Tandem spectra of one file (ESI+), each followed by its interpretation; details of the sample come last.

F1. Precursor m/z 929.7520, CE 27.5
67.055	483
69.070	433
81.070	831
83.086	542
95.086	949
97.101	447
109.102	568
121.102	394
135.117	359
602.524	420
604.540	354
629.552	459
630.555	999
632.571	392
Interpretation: Ion formula probably C59H102NaO6+. The spectrum may be mixed. RT 1262 s.
Fragment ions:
67.055 = C5H7+
69.070 = C5H9+
81.070 = C6H9+
83.086 = C6H11+
95.086 = C7H11+
97.101 = C7H13+
109.102 = C8H13+
121.102 = C9H13+
135.117 = C10H15+

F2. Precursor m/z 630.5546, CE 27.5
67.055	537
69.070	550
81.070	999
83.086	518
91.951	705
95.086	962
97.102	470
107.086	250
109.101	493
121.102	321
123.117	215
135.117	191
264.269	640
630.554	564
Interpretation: Ion formula probably C41H73O4+. RT 1262 s.

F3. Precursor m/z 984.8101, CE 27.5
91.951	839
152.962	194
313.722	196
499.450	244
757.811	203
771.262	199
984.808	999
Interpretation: Ion formula probably C63H108NaO6+. What was isolated is the M+1 isotope of that ion. RT 1265 s.

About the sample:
Sample origin: Mus musculus
Instrument: Thermo Q Exactive Orbitrap
Material: blood plasma
Treatment: dimethyl fumarate
Medium: control diet
This injection: chromatography: Reversed phase; Thermo Acclaim C30 (150 x 2.1mm,3um); sample source: Plasma; diet: ctrl
Data set: Diet modulates the protective effects of dimethyl fumarate mediated by the immunometabolic neutrophil receptor HCA2 - Lipidomics
